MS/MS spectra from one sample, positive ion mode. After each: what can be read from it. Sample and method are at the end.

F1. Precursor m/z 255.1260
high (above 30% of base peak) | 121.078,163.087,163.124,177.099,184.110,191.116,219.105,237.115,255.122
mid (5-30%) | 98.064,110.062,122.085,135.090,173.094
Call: Precursor loses H2O to 237.115, 2 H2O to 219.105. Low-mass fragments fit 110.062 C6H8NO+. tR 581 s. CE 15.

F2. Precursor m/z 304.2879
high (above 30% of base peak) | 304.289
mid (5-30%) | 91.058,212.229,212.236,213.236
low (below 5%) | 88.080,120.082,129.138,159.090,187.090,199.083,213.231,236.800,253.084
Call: Unassigned. tR 580 s. CE 15.

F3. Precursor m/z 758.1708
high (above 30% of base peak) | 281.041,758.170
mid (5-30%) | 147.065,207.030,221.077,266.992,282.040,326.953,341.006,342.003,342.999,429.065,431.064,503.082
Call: Formula candidates: C31H36NO21+ (96% of fragment height). tR 582 s. CE 15.

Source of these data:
Mass spectrometer: Waters SYNAPT G2-S
